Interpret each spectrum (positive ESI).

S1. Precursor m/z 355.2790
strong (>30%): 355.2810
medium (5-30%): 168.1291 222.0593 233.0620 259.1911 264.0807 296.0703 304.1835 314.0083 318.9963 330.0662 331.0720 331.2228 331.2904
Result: Ion formula probably C21H39O4+. This scan alone may not settle the call. RT 5.9 min.

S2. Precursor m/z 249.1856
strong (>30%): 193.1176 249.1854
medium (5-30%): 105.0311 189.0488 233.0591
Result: Ion formula probably C16H25O2+. This scan alone may not settle the call. RT 6.0 min.

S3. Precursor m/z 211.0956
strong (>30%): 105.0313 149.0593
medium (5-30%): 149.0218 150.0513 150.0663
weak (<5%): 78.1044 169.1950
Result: [M+H]+ of C11H14O4, probably 2-(2-Hydroxyethoxy)ethyl benzoate, O=C(OCCOCCO)c1ccccc1. Class: Benzene and substituted derivatives. RT 6.0 min.
Assigned peaks: 149.0593 C9H9O2+ (piece *CCOC(=O)c1ccccc1) | 149.0218 C8H5O3+ loss of C3H10O
Candidates for C11H14O4 [M+H]+, with the chance of each: 2-(2-Hydroxyethoxy)ethyl benzoate, O=C(OCCOCCO)c1ccccc1, p=0.75 | none of these, p=0.25

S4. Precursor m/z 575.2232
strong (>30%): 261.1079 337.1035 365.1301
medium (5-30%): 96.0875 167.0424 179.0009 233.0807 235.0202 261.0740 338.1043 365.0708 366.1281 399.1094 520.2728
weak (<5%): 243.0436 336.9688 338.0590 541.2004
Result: C31H36NaO9+; most likely C31H36O9 as [M+Na]+. No structure assigned. This scan alone may not settle the call. RT 6.1 min.
Assigned peaks: 261.1079 C13H18NaO4+

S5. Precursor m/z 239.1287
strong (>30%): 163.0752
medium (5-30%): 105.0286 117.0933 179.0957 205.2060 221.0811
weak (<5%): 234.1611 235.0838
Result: C13H19O4+; most likely C13H18O4 as [M+H]+. No structure assigned. Class: Benzene and substituted derivatives. This scan alone may not settle the call. RT 6.3 min.
Assigned peaks: 163.0752 C10H11O2+ loss of C3H8O2
Candidates for C13H18O4 [M+H]+, with the chance of each: 1-(2-hydroxypropoxy)propan-2-yl benzoate, CC(O)COCC(C)OC(=O)c1ccccc1, p=0.29 | 1-(1-hydroxypropan-2-yloxy)propan-2-yl benzoate, CC(CO)OCC(C)OC(=O)c1ccccc1, p=0.06 | none of these, p=0.65

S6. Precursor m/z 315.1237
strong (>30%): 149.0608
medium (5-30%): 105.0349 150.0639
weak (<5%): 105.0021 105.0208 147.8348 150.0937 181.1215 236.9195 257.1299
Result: [M+H]+ of C18H18O5, probably Diethylene glycol dibenzoate, O=C(OCCOCCOC(=O)c1ccccc1)c1ccccc1. RT 6.3 min.
Assigned peaks: 149.0608 C9H9O2+ (piece *CCOC(=O)c1ccccc1) | 105.0349 C7H5O+ benzoyl
Candidates for C18H18O5 [M+H]+, with the chance of each: Diethylene glycol dibenzoate, O=C(OCCOCCOC(=O)c1ccccc1)c1ccccc1, p=0.88 | none of these, p=0.12

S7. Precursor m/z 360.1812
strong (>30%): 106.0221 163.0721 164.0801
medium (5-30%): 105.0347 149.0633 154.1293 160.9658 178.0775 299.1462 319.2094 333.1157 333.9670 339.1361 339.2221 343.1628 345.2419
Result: Composition C20H26NO5+; not identified further. This scan alone may not settle the call. Much of the strong signal is not assigned to this ion. RT 6.4 min.

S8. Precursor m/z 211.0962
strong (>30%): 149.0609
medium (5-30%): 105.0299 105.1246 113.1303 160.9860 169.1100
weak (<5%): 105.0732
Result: [M+H]+ of C11H14O4; best candidate, uncertain: 2-(2-Hydroxyethoxy)ethyl benzoate, O=C(OCCOCCO)c1ccccc1. RT 6.5 min.
Assigned peaks: 149.0609 C9H9O2+ loss of C2H6O2
Candidates for C11H14O4 [M+H]+, with the chance of each: 2-(2-Hydroxyethoxy)ethyl benzoate, O=C(OCCOCCO)c1ccccc1, p=0.65 | none of these, p=0.35

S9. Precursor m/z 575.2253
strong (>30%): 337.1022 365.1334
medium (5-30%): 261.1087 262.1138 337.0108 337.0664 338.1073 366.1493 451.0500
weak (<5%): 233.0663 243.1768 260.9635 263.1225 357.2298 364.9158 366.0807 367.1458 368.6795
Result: C31H36NaO9+; most likely C31H36O9 as [M+Na]+. No structure assigned. RT 6.6 min.
Assigned peaks: 365.1334 C20H22NaO5+ | 337.1022 C18H18NaO5+ | 337.0664 C17H14NaO6+ | 261.1087 C13H18NaO4+ | 233.0663 C9H13O7+

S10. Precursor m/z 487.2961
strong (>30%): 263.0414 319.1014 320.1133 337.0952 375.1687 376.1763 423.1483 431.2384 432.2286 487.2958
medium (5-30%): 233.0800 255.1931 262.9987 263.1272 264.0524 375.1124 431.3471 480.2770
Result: [M+H]+ of C29H43O4P; best candidate, uncertain: CC(C)(C)c1cc2c(c(C(C)(C)C)c1)OP(=O)(O)Oc1c(cc(C(C)(C)C)cc1C(C)(C)C)C2. RT 6.9 min.

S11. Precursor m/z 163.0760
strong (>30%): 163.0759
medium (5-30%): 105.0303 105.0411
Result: Ion formula probably C10H11O2+. This scan alone may not settle the call. RT 7.1 min.

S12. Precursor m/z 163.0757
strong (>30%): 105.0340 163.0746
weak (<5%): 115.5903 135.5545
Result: Composition C10H11O2+; not identified further. This scan alone may not settle the call. RT 7.1 min.
Assigned peaks: 163.0746 C10H11O2+ precursor | 105.0340 C7H5O+ loss of C3H6O
Candidates, with the chance of each: Benzoylacetone, CC(=O)CC(=O)c1ccccc1 as [M+H]+, p=0.26 | Allyl benzoate, C=CCOC(=O)c1ccccc1 as [M+H]+, p=0.17 | 3-hydroxypropyl benzoate, O=C(OCCCO)c1ccccc1 as [M+H-H2O]+, p=0.03 | none of these, p=0.54

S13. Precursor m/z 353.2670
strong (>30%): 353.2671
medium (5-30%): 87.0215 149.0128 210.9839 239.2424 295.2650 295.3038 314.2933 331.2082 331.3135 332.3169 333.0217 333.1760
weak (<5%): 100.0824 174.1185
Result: Composition C19H38NaO4+; not identified further. This ion alone may not settle the call. RT 7.2 min.

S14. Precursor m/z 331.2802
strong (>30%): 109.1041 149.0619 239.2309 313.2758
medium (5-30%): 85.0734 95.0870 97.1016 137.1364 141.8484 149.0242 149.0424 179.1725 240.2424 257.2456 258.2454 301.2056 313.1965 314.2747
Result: Composition C19H39O4+; not identified further. This scan alone may not settle the call. Much of the strong signal is not assigned to this ion. RT 7.2 min.

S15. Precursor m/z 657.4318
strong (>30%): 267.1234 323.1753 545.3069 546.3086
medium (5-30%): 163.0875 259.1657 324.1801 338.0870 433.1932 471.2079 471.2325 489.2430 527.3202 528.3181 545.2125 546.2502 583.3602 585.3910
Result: Composition C39H61O8+; not identified further. This scan alone may not settle the call. Much of the strong signal is not assigned to this ion. RT 7.4 min.

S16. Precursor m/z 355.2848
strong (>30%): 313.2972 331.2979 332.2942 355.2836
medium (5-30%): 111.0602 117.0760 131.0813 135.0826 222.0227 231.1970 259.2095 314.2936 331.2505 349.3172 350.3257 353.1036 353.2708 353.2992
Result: Ion formula probably C21H39O4+. This scan alone may not settle the call. Much of the strong signal is not assigned to this ion. RT 7.5 min.

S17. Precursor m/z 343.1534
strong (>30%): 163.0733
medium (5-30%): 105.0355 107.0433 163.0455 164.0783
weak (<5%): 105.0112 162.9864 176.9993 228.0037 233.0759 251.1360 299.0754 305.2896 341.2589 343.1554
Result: Composition C20H23O5+; not identified further. This scan alone may not settle the call. Much of the strong signal is not assigned to this ion. RT 7.5 min.

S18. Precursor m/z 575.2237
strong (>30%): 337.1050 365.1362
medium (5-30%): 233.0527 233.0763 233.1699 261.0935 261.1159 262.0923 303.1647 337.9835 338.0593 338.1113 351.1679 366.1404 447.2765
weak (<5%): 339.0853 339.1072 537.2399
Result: C31H36NaO9+; most likely C31H36O9 as [M+Na]+. No structure assigned. RT 7.7 min.
Assigned peaks: 351.1679 C15H27O9+ | 233.0763 C11H14NaO4+

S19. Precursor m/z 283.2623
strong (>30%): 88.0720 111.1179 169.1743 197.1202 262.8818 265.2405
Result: Ion formula probably C18H35O2+. Much of the strong signal is not assigned to this ion. RT 7.8 min.

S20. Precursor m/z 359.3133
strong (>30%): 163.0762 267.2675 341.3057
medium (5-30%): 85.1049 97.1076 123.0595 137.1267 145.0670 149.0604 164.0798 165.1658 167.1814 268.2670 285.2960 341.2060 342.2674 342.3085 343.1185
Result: C21H43O4+; most likely C21H42O4 as [M+H]+. No structure assigned. RT 7.8 min.
Assigned peaks: 341.3057 C21H41O3+ loss of H2O | 267.2675 C18H35O+ loss of C3H8O3 | 167.1814 C12H23+

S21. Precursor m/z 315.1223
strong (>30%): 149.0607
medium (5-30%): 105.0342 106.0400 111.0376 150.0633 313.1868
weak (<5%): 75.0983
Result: [M+H]+ of C18H18O5, probably Diethylene glycol dibenzoate, O=C(OCCOCCOC(=O)c1ccccc1)c1ccccc1. RT 7.9 min.
Assigned peaks: 149.0607 C9H9O2+ (piece *CCOC(=O)c1ccccc1) | 105.0342 C7H5O+ benzoyl
Candidates for C18H18O5 [M+H]+, with the chance of each: Diethylene glycol dibenzoate, O=C(OCCOCCOC(=O)c1ccccc1)c1ccccc1, p=0.83 | none of these, p=0.17

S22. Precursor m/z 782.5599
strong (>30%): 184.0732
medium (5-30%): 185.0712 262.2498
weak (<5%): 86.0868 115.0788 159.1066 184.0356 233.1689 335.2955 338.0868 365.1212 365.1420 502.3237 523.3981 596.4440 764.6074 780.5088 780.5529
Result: Tentatively the lipid PC 36:4 (C44H80NO8P, [M+H]+). RT 8.1 min.
Assigned peaks: 184.0732 C5H15NO4P+ | 184.0356 C4H11NO5P+

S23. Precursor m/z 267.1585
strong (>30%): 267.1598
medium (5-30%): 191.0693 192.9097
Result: Composition C15H23O4+; not identified further. This scan alone may not settle the call. RT 8.1 min.

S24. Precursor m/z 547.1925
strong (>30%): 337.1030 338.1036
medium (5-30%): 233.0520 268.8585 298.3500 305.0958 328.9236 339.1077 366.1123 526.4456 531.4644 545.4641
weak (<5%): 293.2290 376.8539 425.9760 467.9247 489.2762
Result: Candidate ion formulas, none certain: C24H36O12P+ (56% of fragment height). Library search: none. RT 8.2 min.

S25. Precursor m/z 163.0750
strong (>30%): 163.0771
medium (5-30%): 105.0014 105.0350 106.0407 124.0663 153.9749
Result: C10H11O2+; most likely C10H10O2 as [M+H]+. No structure assigned. RT 8.2 min.
Assigned peaks: 163.0771 C10H11O2+ precursor | 105.0350 C7H5O+ loss of C3H6O
Candidates for C10H10O2 [M+H]+, with the chance of each: Benzoylacetone, CC(=O)CC(=O)c1ccccc1, p=0.38 | Allyl benzoate, C=CCOC(=O)c1ccccc1, p=0.13 | 1-(7-methoxycyclohepta-1,3,4,6-tetraen-1-yl)ethanone, COC1=CC=C=CC=C1C(C)=O, p=0.10 | none of these, p=0.39

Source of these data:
Instrument: maXis
Run type: blank
Method: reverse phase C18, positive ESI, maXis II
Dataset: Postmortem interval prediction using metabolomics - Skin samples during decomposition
